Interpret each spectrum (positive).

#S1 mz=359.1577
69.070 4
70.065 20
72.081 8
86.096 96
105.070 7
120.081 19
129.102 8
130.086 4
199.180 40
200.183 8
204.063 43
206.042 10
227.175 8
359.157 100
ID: Low-mass fragments fit 129.102 C6H13N2O+, 120.081 C8H10N+, 86.096 C5H12N+, 72.081 C4H10N+, 70.065 C4H8N+. Often a marker: 120.081 (phenylalanine immonium), 86.096 (leucine or isoleucine immonium), 70.065 (proline immonium); isomers are possible. Retention time: 3.2 min.

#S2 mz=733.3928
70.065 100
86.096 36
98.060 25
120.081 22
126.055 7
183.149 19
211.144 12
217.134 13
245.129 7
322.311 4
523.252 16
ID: Low-mass fragments fit 126.055 C6H8NO2+, 120.081 C8H10N+, 98.060 C5H8NO+, 86.096 C5H12N+, 70.065 C4H8N+. Often a marker: 120.081 (phenylalanine immonium), 86.096 (leucine or isoleucine immonium), 70.065 (proline immonium); isomers are possible. Retention time: 3.5 min.

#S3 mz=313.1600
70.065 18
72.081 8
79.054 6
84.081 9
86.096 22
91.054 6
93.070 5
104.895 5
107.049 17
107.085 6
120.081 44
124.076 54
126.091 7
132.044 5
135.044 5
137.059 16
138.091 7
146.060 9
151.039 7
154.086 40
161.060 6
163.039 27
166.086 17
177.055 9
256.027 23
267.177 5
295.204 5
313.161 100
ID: Formula candidates: C11H25N2O8+ 0.42. Low-mass fragments fit 154.086 C8H12NO2+, 107.049 C7H7O+, 86.096 C5H12N+, 84.081 C5H10N+, 70.065 C4H8N+. Often a marker: 86.096 (leucine or isoleucine immonium), 84.081 (lysine or pipecolate immonium), 70.065 (proline immonium); isomers are possible. Retention time: 3.2 min.

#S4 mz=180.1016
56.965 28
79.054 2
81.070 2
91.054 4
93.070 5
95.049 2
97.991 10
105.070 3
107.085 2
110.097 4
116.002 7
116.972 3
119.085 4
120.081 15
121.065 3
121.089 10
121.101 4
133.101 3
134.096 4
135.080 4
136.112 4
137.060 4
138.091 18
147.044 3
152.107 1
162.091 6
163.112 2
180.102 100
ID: Peaks explained: 162.091 C10H12NO+, 138.091 C8H12NO+, 137.060 C8H9O2+, 136.112 C9H14N+, 120.081 C8H10N+, 93.070 C7H9+. Ion formula C10H14NO2+; adduct and structure open. Retention time: 3.1 min.

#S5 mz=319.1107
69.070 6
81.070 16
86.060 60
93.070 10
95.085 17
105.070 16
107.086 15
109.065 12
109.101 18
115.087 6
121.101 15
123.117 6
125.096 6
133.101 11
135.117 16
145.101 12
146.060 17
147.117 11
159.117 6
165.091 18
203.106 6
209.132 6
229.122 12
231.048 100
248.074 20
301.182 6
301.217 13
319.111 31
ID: Formula candidates: C16H19N2O3S+ 0.77; C10H20N2NaO8+ 0.12. The first would be C16H18N2O3S as [M+H]+. Low-mass fragments fit 109.101 C8H13+, 105.070 C8H9+, 95.085 C7H11+, 86.060 C4H8NO+, 81.070 C6H9+. Retention time: 4.1 min.

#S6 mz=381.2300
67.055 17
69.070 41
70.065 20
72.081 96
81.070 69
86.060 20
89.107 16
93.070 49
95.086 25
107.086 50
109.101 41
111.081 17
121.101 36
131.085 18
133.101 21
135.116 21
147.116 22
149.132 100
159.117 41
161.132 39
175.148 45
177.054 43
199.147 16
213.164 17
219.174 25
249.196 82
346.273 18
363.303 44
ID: Formula candidates: C21H34ClN2O2+ 0.14. Low-mass fragments fit 149.132 C11H17+, 107.086 C8H11+, 93.070 C7H9+, 81.070 C6H9+, 72.081 C4H10N+. Retention time: 4.1 min.

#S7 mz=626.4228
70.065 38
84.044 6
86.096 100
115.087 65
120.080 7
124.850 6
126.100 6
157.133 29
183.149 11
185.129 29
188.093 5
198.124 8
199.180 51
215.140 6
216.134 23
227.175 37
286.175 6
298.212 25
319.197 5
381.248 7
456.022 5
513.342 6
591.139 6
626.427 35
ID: C30H56N7O7+; most likely C30H55N7O7 as [M+H]+. No structure assigned. Class: Carboxylic acids and derivatives. Retention time: 3.9 min.

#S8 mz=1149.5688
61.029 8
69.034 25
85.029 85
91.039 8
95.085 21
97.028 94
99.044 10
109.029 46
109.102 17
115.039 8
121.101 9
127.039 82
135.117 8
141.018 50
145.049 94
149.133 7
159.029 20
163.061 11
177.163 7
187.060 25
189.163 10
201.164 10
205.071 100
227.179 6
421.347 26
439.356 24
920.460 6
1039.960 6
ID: Tentatively CC(=O)OC1CC(C)(C)CC2C3=CCC4C5(C)CCC(OC6OC(C(=O)O)C(O)C(OC7OCC(O)C(O)C7OC7OC(CO)C(O)C(O)C7O)C6OC6OC(CO)C(O)C(O)C6O)C(C)(C)C5CCC4(C)C3(C)CC(O)C12CO or a related isomer (C55H88O25, [M+H]+). Retention time: 3.8 min.

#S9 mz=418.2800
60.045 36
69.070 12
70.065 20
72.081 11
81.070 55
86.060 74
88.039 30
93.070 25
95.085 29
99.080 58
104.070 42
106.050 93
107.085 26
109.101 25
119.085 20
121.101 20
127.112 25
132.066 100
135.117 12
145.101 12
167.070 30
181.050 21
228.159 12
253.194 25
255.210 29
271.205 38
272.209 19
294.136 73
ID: Best ion formula, uncertain: C21H40NO7+. Another ion of the same compound would help confirm this. Retention time: 3.9 min.

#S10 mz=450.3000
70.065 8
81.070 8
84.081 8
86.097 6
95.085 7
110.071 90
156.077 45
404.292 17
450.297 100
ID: Low-mass fragments fit 156.077 C6H10N3O2+, 110.071 C5H8N3+, 84.081 C5H10N+, 81.070 C6H9+, 70.065 C4H8N+. Often a marker: 110.071 (histidine immonium); isomers are possible. Retention time: 3.7 min.

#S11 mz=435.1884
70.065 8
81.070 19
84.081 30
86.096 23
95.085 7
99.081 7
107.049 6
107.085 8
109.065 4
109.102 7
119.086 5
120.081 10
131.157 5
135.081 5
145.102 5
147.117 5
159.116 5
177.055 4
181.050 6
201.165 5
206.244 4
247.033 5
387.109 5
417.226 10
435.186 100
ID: Low-mass fragments fit 120.081 C8H10N+, 86.096 C5H12N+, 84.081 C5H10N+, 81.070 C6H9+, 70.065 C4H8N+. Often a marker: 120.081 (phenylalanine immonium), 86.096 (leucine or isoleucine immonium), 84.081 (lysine or pipecolate immonium); isomers are possible. Retention time: 3.6 min.

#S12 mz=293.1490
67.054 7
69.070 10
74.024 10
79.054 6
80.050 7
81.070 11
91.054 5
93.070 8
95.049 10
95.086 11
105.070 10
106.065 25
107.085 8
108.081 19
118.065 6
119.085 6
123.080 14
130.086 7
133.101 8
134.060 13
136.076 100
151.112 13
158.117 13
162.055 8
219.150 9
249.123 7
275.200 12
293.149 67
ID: Best ion formula, uncertain: C15H21N2O4+. This spectrum alone may not be enough to confirm it. Retention time: 3.5 min.

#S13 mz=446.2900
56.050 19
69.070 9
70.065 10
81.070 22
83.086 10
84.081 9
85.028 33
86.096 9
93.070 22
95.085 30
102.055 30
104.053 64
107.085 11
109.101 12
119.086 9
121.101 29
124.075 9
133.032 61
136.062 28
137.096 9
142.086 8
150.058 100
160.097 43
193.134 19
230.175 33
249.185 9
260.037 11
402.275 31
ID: Low-mass fragments fit 160.097 C7H14NO3+, 121.101 C9H13+, 102.055 C4H8NO2+, 95.085 C7H11+, 85.028 C4H5O2+. Retention time: 3.9 min.

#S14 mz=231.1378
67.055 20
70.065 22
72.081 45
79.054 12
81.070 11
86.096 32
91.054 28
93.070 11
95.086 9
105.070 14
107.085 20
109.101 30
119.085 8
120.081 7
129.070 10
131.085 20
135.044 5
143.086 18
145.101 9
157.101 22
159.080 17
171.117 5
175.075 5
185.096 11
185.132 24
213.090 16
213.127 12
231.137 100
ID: Precursor loses H2O to 213.127, CH2O2 to 185.132, C2H6O to 185.096, C2H4O2 to 171.117. Low-mass fragments fit 157.101 C12H13+, 109.101 C8H13+, 91.054 C7H7+, 86.096 C5H12N+, 72.081 C4H10N+. Often a marker: 91.054 (benzyl or tropylium), 86.096 (leucine or isoleucine immonium); isomers are possible. Retention time: 3.2 min.

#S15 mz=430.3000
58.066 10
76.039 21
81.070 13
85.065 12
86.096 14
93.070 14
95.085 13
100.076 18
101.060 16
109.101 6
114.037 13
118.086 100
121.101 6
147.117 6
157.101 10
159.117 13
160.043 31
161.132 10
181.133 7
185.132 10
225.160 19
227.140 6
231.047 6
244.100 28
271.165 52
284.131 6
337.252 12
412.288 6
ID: Low-mass fragments fit 118.086 C5H12NO2+, 101.060 C5H9O2+, 100.076 C5H10NO+, 93.070 C7H9+, 76.039 C2H6NO2+. Retention time: 4.1 min.

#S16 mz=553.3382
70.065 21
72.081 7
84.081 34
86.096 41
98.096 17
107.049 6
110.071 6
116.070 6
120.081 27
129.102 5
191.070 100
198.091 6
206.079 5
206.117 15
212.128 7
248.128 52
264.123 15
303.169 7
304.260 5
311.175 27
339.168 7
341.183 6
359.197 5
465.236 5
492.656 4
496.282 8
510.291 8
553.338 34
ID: C31H45N4O5+; most likely C31H44N4O5 as [M+H]+. No structure assigned. This scan alone may not settle the call. Retention time: 3.3 min.

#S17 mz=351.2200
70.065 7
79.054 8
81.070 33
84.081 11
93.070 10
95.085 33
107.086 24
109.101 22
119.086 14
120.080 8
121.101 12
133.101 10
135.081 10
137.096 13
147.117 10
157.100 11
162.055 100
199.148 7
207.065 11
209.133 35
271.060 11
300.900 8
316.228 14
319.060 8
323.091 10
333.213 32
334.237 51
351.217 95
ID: Low-mass fragments fit 119.086 C9H11+, 109.101 C8H13+, 107.086 C8H11+, 95.085 C7H11+, 81.070 C6H9+. Retention time: 3.7 min.

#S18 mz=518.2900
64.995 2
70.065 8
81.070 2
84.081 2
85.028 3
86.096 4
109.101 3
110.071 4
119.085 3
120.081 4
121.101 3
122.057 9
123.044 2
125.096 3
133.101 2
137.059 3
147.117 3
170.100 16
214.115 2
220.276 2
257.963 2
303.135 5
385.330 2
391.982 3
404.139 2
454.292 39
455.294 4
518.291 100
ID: Tentatively CC(CCC(=O)NCCS(C)=O)C1CCC2C3C(=O)CC4CC(O)CCC4(C)C3CC(O)C12C (C27H45NO5S, [M+Na]+). Class: Steroids and steroid derivatives. Another ion of the same compound would help confirm this. Retention time: 4.1 min.

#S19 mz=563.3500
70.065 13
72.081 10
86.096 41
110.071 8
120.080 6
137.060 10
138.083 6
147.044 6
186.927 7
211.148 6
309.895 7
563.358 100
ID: Low-mass fragments fit 120.080 C8H10N+, 110.071 C5H8N3+, 86.096 C5H12N+, 72.081 C4H10N+, 70.065 C4H8N+. Often a marker: 120.080 (phenylalanine immonium), 110.071 (histidine immonium), 86.096 (leucine or isoleucine immonium); isomers are possible. Retention time: 3.9 min.

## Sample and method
Organism: Homo sapiens
MS platform: Q Exactive
Study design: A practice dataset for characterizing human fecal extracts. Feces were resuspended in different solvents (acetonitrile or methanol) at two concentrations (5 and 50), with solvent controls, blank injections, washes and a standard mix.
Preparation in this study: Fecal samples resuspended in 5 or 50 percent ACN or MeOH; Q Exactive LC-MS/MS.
Extract: 50% methanol
Material: feces
Dataset: Fecal characterization test dataset
Accession: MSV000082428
